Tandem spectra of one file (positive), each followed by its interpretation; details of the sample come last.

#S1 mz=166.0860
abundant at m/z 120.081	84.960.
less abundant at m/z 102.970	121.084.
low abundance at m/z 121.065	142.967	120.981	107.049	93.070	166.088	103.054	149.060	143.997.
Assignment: Likely Phenylalanine, NC(Cc1ccccc1)C(=O)O (C9H11NO2, [M+H]+). Retention time: 72 s.
Chance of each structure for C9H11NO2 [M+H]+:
Phenylalanine, NC(Cc1ccccc1)C(=O)O, p=0.81
other, p=0.19
Annotated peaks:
m/z 149.060 C9H9O2+ (NH3 lost)
m/z 121.065 C8H9O+ (CH3NO lost)
m/z 120.081 C8H10N+ phenylalanine immonium
m/z 107.049 C7H7O+ (C2H5NO lost)
m/z 103.054 C8H7+ (CH5NO2 lost)
m/z 93.070 C7H9+ (C2H3NO2 lost)

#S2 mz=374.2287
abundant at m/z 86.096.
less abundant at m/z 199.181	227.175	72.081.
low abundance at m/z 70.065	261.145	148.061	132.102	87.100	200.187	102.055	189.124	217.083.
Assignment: Tentatively Ile-Ile-Glu, CCC(C)C(N)C(=O)NC(C(=O)NC(CCC(=O)O)C(=O)O)C(C)CC or a related isomer (C17H31N3O6, [M+H]+). Retention time: 71 s.
Chance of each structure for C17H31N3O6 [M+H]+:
Ile-Ile-Glu, CCC(C)C(N)C(=O)NC(C(=O)NC(CCC(=O)O)C(=O)O)C(C)CC, p=0.16
Leu-Leu-Glu, CC(C)CC(N)C(=O)NC(CC(C)C)C(=O)NC(CCC(=O)O)C(=O)O, p=0.10
Ile-Leu-Glu, CCC(C)C(N)C(=O)NC(CC(C)C)C(=O)NC(CCC(=O)O)C(=O)O, p=0.07
Leu-Ile-Glu, CCC(C)C(NC(=O)C(N)CC(C)C)C(=O)NC(CCC(=O)O)C(=O)O, p=0.05
other, p=0.62
Annotated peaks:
m/z 261.145 C11H21N2O5+
m/z 227.175 C12H23N2O2+
m/z 217.083 C8H13N2O5+
m/z 199.181 C11H23N2O+
m/z 189.124 C8H17N2O3+
m/z 148.061 C5H10NO4+
m/z 132.102 C6H14NO2+
m/z 102.055 C4H8NO2+
m/z 86.096 C5H12N+
m/z 72.081 C4H10N+
m/z 70.065 C4H8N+

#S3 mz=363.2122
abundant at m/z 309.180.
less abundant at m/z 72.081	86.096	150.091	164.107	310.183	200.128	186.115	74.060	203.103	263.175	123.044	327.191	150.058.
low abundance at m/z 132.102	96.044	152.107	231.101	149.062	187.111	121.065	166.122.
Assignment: Likely formula C16H30N2O7 ([M+H]+, ion C16H31N2O7+). Retention time: 69 s.
Annotated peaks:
m/z 327.191 C16H27N2O5+ (2 H2O lost)
m/z 309.180 C16H25N2O4+ (3 H2O lost)
m/z 263.175 C15H23N2O2+
m/z 231.101 C14H15O3+
m/z 203.103 C8H15N2O4+
m/z 200.128 C10H18NO3+
m/z 187.111 C13H15O+
m/z 186.115 C12H14N2+•
m/z 166.122 C10H16NO+
m/z 164.107 C10H14NO+
m/z 152.107 C9H14NO+
m/z 150.091 C9H12NO+
m/z 132.102 C6H14NO2+
m/z 123.044 C7H7O2+
m/z 121.065 C8H9O+
m/z 96.044 C5H6NO+
m/z 86.096 C5H12N+
m/z 74.060 C3H8NO+
m/z 72.081 C4H10N+

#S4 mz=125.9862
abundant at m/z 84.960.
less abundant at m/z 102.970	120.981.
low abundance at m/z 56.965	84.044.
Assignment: Probably not a sample metabolite as such: calcium adduct ion, CaC3H4NO2+. Retention time: 71 s.

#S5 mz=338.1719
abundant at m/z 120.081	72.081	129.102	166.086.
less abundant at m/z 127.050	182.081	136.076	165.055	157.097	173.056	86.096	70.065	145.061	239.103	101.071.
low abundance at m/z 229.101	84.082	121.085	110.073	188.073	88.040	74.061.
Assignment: Tentatively Val-Gly-Tyr, CC(C)C(N)C(=O)NCC(=O)NC(Cc1ccc(O)cc1)C(=O)O or a related isomer (C16H23N3O5, [M+H]+). Retention time: 74 s.
Chance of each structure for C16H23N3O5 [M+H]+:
Val-Gly-Tyr, CC(C)C(N)C(=O)NCC(=O)NC(Cc1ccc(O)cc1)C(=O)O, p=0.34
Gly-Val-Tyr, CC(C)C(NC(=O)CN)C(=O)NC(Cc1ccc(O)cc1)C(=O)O, p=0.08
other, p=0.58
Annotated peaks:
m/z 239.103 C11H15N2O4+ (C5H9NO lost)
m/z 182.081 C9H12NO3+
m/z 173.056 C6H9N2O4+
m/z 166.086 C9H12NO2+
m/z 165.055 C9H9O3+
m/z 157.097 C7H13N2O2+
m/z 145.061 C5H9N2O3+
m/z 136.076 C8H10NO+
m/z 129.102 C6H13N2O+
m/z 127.050 C5H7N2O2+
m/z 120.081 C8H10N+
m/z 101.071 C4H9N2O+
m/z 88.040 C3H6NO2+
m/z 86.096 C5H12N+
m/z 84.082 C5H10N+
m/z 74.061 C3H8NO+
m/z 72.081 C4H10N+
m/z 70.065 C4H8N+

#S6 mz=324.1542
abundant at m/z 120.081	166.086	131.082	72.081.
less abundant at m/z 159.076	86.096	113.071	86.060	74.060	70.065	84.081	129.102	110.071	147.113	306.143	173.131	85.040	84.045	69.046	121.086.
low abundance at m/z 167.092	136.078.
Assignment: Tentatively Gly-Thr-Phe, CC(O)C(NC(=O)CN)C(=O)NC(Cc1ccccc1)C(=O)O or a related isomer (C15H21N3O5, [M+H]+). Class: Carboxylic acids and derivatives. Retention time: 74 s.
Chance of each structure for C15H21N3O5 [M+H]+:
Gly-Thr-Phe, CC(O)C(NC(=O)CN)C(=O)NC(Cc1ccccc1)C(=O)O, p=0.63
Thr-Gly-Phe, CC(O)C(N)C(=O)NCC(=O)NC(Cc1ccccc1)C(=O)O, p=0.05
other, p=0.32
Annotated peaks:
m/z 306.143 C15H20N3O4+ (H2O lost)
m/z 173.131 C13H17+
m/z 166.086 C9H12NO2+
m/z 159.076 C6H11N2O3+
m/z 147.113 C6H15N2O2+
m/z 131.082 C5H11N2O2+
m/z 129.102 C6H13N2O+
m/z 120.081 C8H10N+
m/z 113.071 C5H9N2O+
m/z 110.071 C5H8N3+
m/z 86.096 C5H12N+
m/z 86.060 C4H8NO+
m/z 85.040 C3H5N2O+
m/z 84.081 C5H10N+
m/z 84.045 C4H6NO+
m/z 74.060 C3H8NO+
m/z 72.081 C4H10N+
m/z 70.065 C4H8N+
m/z 69.046 C3H5N2+

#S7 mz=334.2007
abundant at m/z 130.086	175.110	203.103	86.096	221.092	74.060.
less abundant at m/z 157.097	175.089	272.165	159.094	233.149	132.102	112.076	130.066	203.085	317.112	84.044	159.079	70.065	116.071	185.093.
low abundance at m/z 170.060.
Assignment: By mass alone: 130.066 C9H8N+, 116.071 C5H10NO2+, 86.096 C5H12N+, 84.044 C4H6NO+, 74.060 C3H8NO+, 70.065 C4H8N+. Possible markers: 130.066 (indole methylene), 86.096 (leucine or isoleucine immonium). Retention time: 70 s.

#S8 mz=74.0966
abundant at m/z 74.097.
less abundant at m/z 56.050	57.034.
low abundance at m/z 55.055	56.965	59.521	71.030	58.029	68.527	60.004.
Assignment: Best ion formula, uncertain: C4H12N+. Retention time: 71 s.

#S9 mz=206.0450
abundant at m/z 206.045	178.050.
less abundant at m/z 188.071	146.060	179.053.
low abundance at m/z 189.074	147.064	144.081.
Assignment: Likely xanthurenic acid, O=C(O)c1cc(O)c2cccc(O)c2n1 (C10H7NO4, [M+H]+). Class: Quinolines and derivatives. Retention time: 80 s.
Chance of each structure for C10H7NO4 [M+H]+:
xanthurenic acid, O=C(O)c1cc(O)c2cccc(O)c2n1, p=0.75
other, p=0.25
Annotated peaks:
m/z 206.045 C10H8NO4+ (precursor)
m/z 178.050 C9H8NO3+ (CO lost)

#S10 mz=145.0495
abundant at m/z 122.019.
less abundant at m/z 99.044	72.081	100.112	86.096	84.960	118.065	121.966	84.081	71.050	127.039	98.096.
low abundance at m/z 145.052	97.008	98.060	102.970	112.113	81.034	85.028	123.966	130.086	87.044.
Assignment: Mass differences fit H2O to 127.039, CH2O2 to 99.044, C2H2O3 to 71.050. By mass alone: 87.044 C4H7O2+, 85.028 C4H5O2+, 81.034 C5H5O+, 71.050 C4H7O+. Retention time: 76 s.

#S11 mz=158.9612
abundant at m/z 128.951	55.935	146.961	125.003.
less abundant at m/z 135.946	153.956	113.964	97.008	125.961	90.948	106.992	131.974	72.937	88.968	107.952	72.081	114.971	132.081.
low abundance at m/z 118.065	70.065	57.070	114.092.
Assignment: Likely inorganic or metal-containing ion. Retention time: 77 s.

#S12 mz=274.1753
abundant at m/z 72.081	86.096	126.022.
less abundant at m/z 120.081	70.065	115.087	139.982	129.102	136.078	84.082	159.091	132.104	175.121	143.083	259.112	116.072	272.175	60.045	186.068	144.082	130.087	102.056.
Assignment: Best ion formula, uncertain: C12H24N3O4+. Another ion of the same compound would help confirm this. Retention time: 78 s.
Annotated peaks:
m/z 159.091 C10H11N2+
m/z 144.082 C10H10N+
m/z 130.087 C6H12NO2+
m/z 129.102 C6H13N2O+
m/z 120.081 C8H10N+
m/z 115.087 C5H11N2O+
m/z 102.056 C4H8NO2+
m/z 86.096 C5H12N+
m/z 84.082 C5H10N+
m/z 72.081 C4H10N+
m/z 70.065 C4H8N+
m/z 60.045 C2H6NO+

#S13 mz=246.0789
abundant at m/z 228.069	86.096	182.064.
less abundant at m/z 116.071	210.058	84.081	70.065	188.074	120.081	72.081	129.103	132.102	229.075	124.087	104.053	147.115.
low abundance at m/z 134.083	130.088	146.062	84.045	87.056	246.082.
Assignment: Best ion formula, uncertain: C10H16NO4S+. Retention time: 68 s.
Annotated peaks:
m/z 246.082 C10H16NO4S+ (precursor)
m/z 228.069 C10H14NO3S+ (H2O lost)
m/z 210.058 C10H12NO2S+ (2 H2O lost)
m/z 188.074 C8H14NO2S+ (C2H2O2 lost)
m/z 182.064 C9H12NOS+ (CH2O2 + H2O lost)
m/z 132.102 C6H14NO2+
m/z 120.081 C8H10N+
m/z 116.071 C5H10NO2+
m/z 104.053 C4H10NS+
m/z 86.096 C5H12N+
m/z 84.081 C5H10N+
m/z 84.045 C4H6NO+
m/z 72.081 C4H10N+
m/z 70.065 C4H8N+

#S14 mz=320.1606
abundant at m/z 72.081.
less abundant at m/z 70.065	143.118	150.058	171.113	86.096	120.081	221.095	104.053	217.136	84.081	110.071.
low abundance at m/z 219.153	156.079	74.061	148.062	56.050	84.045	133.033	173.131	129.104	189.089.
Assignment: Likely formula C13H25N3O4S ([M+H]+, ion C13H26N3O4S+). Retention time: 73 s.
Chance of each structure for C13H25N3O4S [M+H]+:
Val-Ala-Met, CSCCC(NC(=O)C(C)NC(=O)C(N)C(C)C)C(=O)O, p=0.28
other, p=0.72
Annotated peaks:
m/z 221.095 C8H17N2O3S+ (C5H9NO lost)
m/z 219.153 C10H23N2OS+
m/z 217.136 C10H21N2OS+
m/z 171.113 C8H15N2O2+
m/z 150.058 C5H12NO2S+
m/z 143.118 C7H15N2O+
m/z 120.081 C8H10N+
m/z 110.071 C5H8N3+
m/z 104.053 C4H10NS+
m/z 86.096 C5H12N+
m/z 84.081 C5H10N+
m/z 84.045 C4H6NO+
m/z 74.061 C3H8NO+
m/z 72.081 C4H10N+
m/z 70.065 C4H8N+
m/z 56.050 C3H6N+

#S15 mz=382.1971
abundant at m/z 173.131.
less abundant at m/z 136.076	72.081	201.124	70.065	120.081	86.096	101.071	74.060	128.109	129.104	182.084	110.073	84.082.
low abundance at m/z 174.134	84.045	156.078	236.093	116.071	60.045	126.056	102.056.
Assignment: Composition C18H28N3O6+; not identified further. A better scan would help confirm this. Retention time: 77 s.
Annotated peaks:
m/z 236.093 C12H14NO4+
m/z 201.124 C9H17N2O3+
m/z 182.084 C12H10N2+•
m/z 136.076 C8H10NO+
m/z 120.081 C8H10N+
m/z 116.071 C5H10NO2+
m/z 102.056 C4H8NO2+
m/z 101.071 C4H9N2O+
m/z 86.096 C5H12N+
m/z 84.082 C5H10N+
m/z 84.045 C4H6NO+
m/z 74.060 C3H8NO+
m/z 72.081 C4H10N+
m/z 70.065 C4H8N+
m/z 60.045 C2H6NO+

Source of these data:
Sample origin: Mus musculus
Acquired on: Q-Exactive
Preparation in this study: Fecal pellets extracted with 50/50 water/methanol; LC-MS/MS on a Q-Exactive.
Genotype: LDLR knockout
Material: feces
Time: collection 6
Dose: 4 weeks
Medium: high-fat diet
Latitude and longitude as deposited: 32.84 N, 117.26 W
Treatment: intermittent hypoxia (IHH)
Extract: 50/50 water/methanol
Cage: 9
Setting: In chamber
Project: Mouse Fecal Metabolites
